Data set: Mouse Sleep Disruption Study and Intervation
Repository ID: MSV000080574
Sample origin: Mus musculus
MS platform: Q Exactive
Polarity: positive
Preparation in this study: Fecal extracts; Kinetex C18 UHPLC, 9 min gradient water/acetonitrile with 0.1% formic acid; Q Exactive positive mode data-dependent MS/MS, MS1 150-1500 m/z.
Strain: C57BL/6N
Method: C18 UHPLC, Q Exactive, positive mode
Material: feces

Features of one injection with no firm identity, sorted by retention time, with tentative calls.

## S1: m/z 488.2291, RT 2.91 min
**++++ (above 50% of base peak)** 159.092 [C10H11N2+],214.097 [C12H12N3O+],344.160 [C18H22N3O4+]
**+++ (15-50%)** 70.065 [C4H8N+],84.081 [C5H10N+],86.096 [C5H12N+],116.071 [C5H10NO2+],130.065 [C9H8N+],130.086,140.068,169.076 [C11H9N2+],170.060 [C11H8NO+],175.119 [C6H15N4O2+],281.128 [C17H17N2O2+],345.171 [C21H21N4O+],356.138 [C22H18N3O2+],373.166 [C22H21N4O2+]
**++ (4-15%)** 72.081 [C4H10N+],120.080 [C8H10N+],128.070 [C6H10NO2+],144.081 [C10H10N+],156.080 [C11H10N+],187.087 [C11H11N2O+],199.087 [C12H11N2O+],215.100,283.122 [C20H15N2+],285.123 [C16H17N2O3+],328.143 [C21H18N3O+]
Assignment: Likely NC(Cc1c[nH]c2ccccc12)C(=O)NC(Cc1c[nH]c2ccccc12)C(=O)N1CCCC1C(=O)O or a close isomer (C27H29N5O4, [M+H]+). Confidence 0.71.
Possible structures for C27H29N5O4 [M+H]+ (probability): NC(Cc1c[nH]c2ccccc12)C(=O)NC(Cc1c[nH]c2ccccc12)C(=O)N1CCCC1C(=O)O 0.71; none of these 0.29

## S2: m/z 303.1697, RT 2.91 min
**++++ (above 50% of base peak)** 180.102 [C10H14NO2+]
**+++ (15-50%)** 95.049 [C6H7O+],124.076 [C7H10NO+]
**++ (4-15%)** 81.070 [C6H9+],84.081 [C5H10N+],93.070 [C7H9+],95.085 [C7H11+],107.085 [C8H11+],109.101 [C8H13+],133.102 [C10H13+],137.059 [C8H9O2+],165.091 [C10H13O2+],181.106,256.096,303.169 [C17H23N2O3+ precursor]
Assignment: Ion formula probably C17H23N2O3+. This scan alone may not settle the call. Confidence 0.70.

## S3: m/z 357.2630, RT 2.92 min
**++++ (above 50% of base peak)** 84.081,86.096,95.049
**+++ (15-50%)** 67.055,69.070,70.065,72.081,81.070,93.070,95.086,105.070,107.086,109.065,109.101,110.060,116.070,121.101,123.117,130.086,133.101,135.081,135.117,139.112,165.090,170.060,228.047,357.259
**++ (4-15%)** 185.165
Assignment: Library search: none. Formula: undetermined. Fragments with one fitting formula: 139.112 C9H15O+, 135.117 C10H15+, 135.081 C9H11O+, 133.101 C10H13+, 123.117 C9H15+, 121.101 C9H13+, 116.070 C5H10NO2+, 109.101 C8H13+, 107.086 C8H11+, 105.070 C8H9+, 95.086 C7H11+, 93.070 C7H9+, 86.096 C5H12N+, 84.081 C5H10N+, 81.070 C6H9+, 72.081 C4H10N+, 70.065 C4H8N+, 69.070 C5H9+, 67.055 C5H7+.

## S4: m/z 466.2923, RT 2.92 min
**++++ (above 50% of base peak)** 110.071 [C5H8N3+],156.077 [C6H10N3O2+],466.291 [C24H40N3O6+ precursor]
**+++ (15-50%)** 70.065 [C4H8N+],84.081 [C5H10N+],86.096 [C5H12N+],344.174
**++ (4-15%)** 69.070 [C5H9+],72.081 [C4H10N+],81.070 [C6H9+],83.086 [C6H11+],95.060 [C5H7N2+],95.086 [C7H11+],99.080 [C6H11O+],107.049 [C7H7O+],109.064 [C7H9O+],109.101 [C8H13+],112.087 [C5H10N3+],116.070 [C5H10NO2+],120.081 [C8H10N+],125.096 [C8H13O+],130.086,133.101 [C10H13+],183.149 [C10H19N2O+],420.286 [C23H38N3O4+ (CH2O2 lost)],448.277
**+ (below 4%)** 107.086 [C8H11+],129.102 [C6H13N2O+]
Assignment: Ion formula probably C24H40N3O6+. Confidence 0.53.

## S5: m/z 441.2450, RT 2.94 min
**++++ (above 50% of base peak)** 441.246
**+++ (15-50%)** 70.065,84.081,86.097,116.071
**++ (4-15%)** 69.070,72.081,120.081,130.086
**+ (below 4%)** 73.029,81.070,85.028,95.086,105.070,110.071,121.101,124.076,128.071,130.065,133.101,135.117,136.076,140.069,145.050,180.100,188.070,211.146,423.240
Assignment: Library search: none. Formula: undetermined. Fragments with one fitting formula: 136.076 C8H10NO+, 135.117 C10H15+, 133.101 C10H13+, 130.065 C9H8N+, 124.076 C7H10NO+, 121.101 C9H13+, 120.081 C8H10N+, 116.071 C5H10NO2+, 105.070 C8H9+, 95.086 C7H11+, 86.097 C5H12N+, 85.028 C4H5O2+, 84.081 C5H10N+, 81.070 C6H9+, 73.029 C3H5O2+, 72.081 C4H10N+, 70.065 C4H8N+, 69.070 C5H9+.

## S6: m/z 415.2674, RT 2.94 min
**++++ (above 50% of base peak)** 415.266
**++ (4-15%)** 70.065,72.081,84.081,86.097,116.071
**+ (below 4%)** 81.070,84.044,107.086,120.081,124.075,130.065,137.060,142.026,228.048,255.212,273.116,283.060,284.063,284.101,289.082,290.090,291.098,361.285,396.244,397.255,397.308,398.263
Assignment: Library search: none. Formula: undetermined. Fragments with one fitting formula: 130.065 C9H8N+, 120.081 C8H10N+, 116.071 C5H10NO2+, 107.086 C8H11+, 86.097 C5H12N+, 84.081 C5H10N+, 84.044 C4H6NO+, 81.070 C6H9+, 72.081 C4H10N+, 70.065 C4H8N+.

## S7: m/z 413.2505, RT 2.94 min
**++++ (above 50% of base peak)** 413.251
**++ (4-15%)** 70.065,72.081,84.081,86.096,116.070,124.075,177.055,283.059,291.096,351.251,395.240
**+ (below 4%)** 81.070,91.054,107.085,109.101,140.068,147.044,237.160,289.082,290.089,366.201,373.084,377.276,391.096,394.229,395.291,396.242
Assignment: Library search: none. Formula: undetermined. Precursor loses H2O to 395.240. Fragments with one fitting formula: 116.070 C5H10NO2+, 109.101 C8H13+, 107.085 C8H11+, 91.054 C7H7+, 86.096 C5H12N+, 84.081 C5H10N+, 81.070 C6H9+, 72.081 C4H10N+, 70.065 C4H8N+.

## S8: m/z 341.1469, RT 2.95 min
**++++ (above 50% of base peak)** 217.071 [C10H12NNaO3+•],341.147 [C17H22N2NaO4+ precursor]
**++ (4-15%)** 59.050 [C3H7O+],84.081 [C5H10N+],218.074,313.152 [C16H22N2NaO3+ (CO lost)]
**+ (below 4%)** 70.065 [C4H8N+],95.086 [C7H11+],111.080 [C7H11O+],130.065 [C9H8N+],131.070 [C6H11O3+],147.065 [C6H11O4+],179.118 [C10H15N2O+]
Assignment: Ion C17H22N2NaO4+, likely [M+Na]+ of C17H22N2O4; structure open. Another ion of the same compound would help confirm this. Confidence 0.89.

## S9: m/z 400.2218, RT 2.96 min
**++++ (above 50% of base peak)** 72.081 [C4H10N+],255.149 [C16H19N2O+]
**+++ (15-50%)** 70.065 [C4H8N+],84.081 [C5H10N+],86.096 [C5H12N+],212.107 [C14H14NO+],283.144 [C17H19N2O2+],381.261,381.312,400.223 [C22H30N3O4+ precursor]
**++ (4-15%)** 55.055 [C4H7+],67.055 [C5H7+],71.086 [C5H11+],81.070 [C6H9+],93.070 [C7H9+],95.085 [C7H11+],101.059 [C5H9O2+],107.049 [C7H7O+],111.044 [C6H7O2+],116.071 [C5H10NO2+],120.081 [C8H10N+],129.055 [C6H9O3+],136.076 [C8H10NO+],241.141,245.090,256.152,382.214 [C22H28N3O3+ (H2O lost)],382.316
Assignment: Ion formula probably C22H30N3O4+. Another ion of the same compound would help confirm this. Confidence 0.73.

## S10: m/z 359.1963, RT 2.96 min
**++++ (above 50% of base peak)** 342.170 [C20H24NO4+ (NH3 lost)]
**+++ (15-50%)** 84.081 [C5H10N+],86.096 [C5H12N+],144.081 [C10H10N+],180.081 [C13H10N+],286.180 [C18H24NO2+ (C2H3NO2 lost)],324.159 [C20H22NO3+ (H2O + NH3 lost)],343.173,359.195 [C20H27N2O4+ precursor]
**++ (4-15%)** 69.070 [C5H9+],70.065 [C4H8N+],81.070 [C6H9+],93.070 [C7H9+],95.086 [C7H11+],107.085 [C8H11+],109.101 [C8H13+],111.080 [C7H11O+],119.085 [C9H11+],121.101 [C9H13+],130.065 [C9H8N+],163.075 [C10H11O2+],168.081 [C12H10N+],181.084,188.070 [C11H10NO2+],216.102 [C13H14NO2+],282.148 [C18H20NO2+ (C2H7NO2 lost)],287.181,296.165 [C19H22NO2+ (CH5NO2 lost)]
Assignment: Ion C20H27N2O4+, likely [M+H]+ of C20H26N2O4; structure open. Confidence 0.78.
Possible structures for C20H26N2O4 [M+H]+ (probability): O=C(O)CCCCCCCC1NC(C(=O)O)Cc2c1[nH]c1ccccc21 (in silico) 0.17; none of these 0.83

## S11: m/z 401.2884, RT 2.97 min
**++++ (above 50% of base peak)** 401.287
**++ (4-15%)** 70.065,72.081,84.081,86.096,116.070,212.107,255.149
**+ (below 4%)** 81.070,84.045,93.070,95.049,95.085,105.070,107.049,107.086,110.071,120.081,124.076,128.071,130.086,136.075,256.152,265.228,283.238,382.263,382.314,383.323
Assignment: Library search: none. Formula: undetermined. Fragments with one fitting formula: 120.081 C8H10N+, 116.070 C5H10NO2+, 107.086 C8H11+, 107.049 C7H7O+, 105.070 C8H9+, 95.085 C7H11+, 93.070 C7H9+, 86.096 C5H12N+, 84.081 C5H10N+, 84.045 C4H6NO+, 81.070 C6H9+, 72.081 C4H10N+, 70.065 C4H8N+.

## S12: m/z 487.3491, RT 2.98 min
**++++ (above 50% of base peak)** 70.065 [C4H8N+],86.096 [C5H12N+],116.071 [C5H10NO2+],140.068 [C5H11NNaO2+],487.350 [C27H48N2NaO4+ precursor]
**+++ (15-50%)** 60.056,72.081 [C4H10N+],84.081 [C5H10N+],120.081 [C8H10N+],130.065 [C9H8N+],138.091 [C8H12NO+],148.075 [C9H10NO+],159.092 [C10H11N2+],166.086 [C9H12NO2+],168.066 [C8H10NO3+],175.119,180.102 [C10H14NO2+],182.081 [C9H12NO3+],196.108,214.097 [C12H15NaO2+•],345.143,349.139,361.188
**++ (4-15%)** 110.071,124.075 [C7H10NO+],170.059 [C11H8NO+],294.241,345.174
Assignment: Likely 1,3-diaminopropane-CA, CC(CCC(=O)NCCCN)C1CCC2C3C(O)CC4CC(O)CCC4(C)C3CC(O)C12C or a close isomer (C27H48N2O4, [M+Na]+). Another ion of the same compound would help confirm this. Confidence 0.72.

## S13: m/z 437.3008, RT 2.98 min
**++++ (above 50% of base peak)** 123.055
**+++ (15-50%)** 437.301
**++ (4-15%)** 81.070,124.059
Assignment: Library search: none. Formula candidates: C24H41N2O5+, score 0.66. If C24H41N2O5+: fragments: 123.055 C6H7N2O+, 81.070 C6H9+.

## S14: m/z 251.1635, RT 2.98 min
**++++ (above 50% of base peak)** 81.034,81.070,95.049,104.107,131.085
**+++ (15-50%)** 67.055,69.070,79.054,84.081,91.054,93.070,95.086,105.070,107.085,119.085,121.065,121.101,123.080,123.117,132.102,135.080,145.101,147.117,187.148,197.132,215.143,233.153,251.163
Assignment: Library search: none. Formula: undetermined. Precursor loses H2O to 233.153, 2 H2O to 215.143, 3 H2O to 197.132, CH2O2 + H2O to 187.148. Fragments with one fitting formula: 147.117 C11H15+, 145.101 C11H13+, 131.085 C10H11+, 123.117 C9H15+, 121.101 C9H13+, 119.085 C9H11+, 107.085 C8H11+, 105.070 C8H9+, 104.107 C5H14NO+, 95.086 C7H11+, 93.070 C7H9+, 91.054 C7H7+, 84.081 C5H10N+, 81.070 C6H9+, 79.054 C6H7+, 69.070 C5H9+, 67.055 C5H7+.

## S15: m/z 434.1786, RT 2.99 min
**++++ (above 50% of base peak)** 107.049 [C7H7O+]
**+++ (15-50%)** 321.111 [C20H17O4+]
**++ (4-15%)** 70.065,72.081,81.070 [C6H9+],84.081,85.028 [C4H5O2+],86.096,108.052,116.071,120.081,121.065 [C8H9O+],173.060 [C11H9O2+],185.060 [C12H9O2+],203.070 [C12H11O3+],209.080 [C11H13O4+],215.070 [C13H11O3+],227.070 [C14H11O3+],251.106 [C17H15O2+],257.080 [C15H13O4+],269.080 [C16H13O4+],269.116 [C17H17O3+],275.090 [C15H15O5+],279.101,291.101 [C19H15O3+],322.115
Assignment: Ion C22H28NO8+, likely [M+NH4]+ of C22H24O8; structure open. This scan alone may not settle the call. Confidence 0.87.
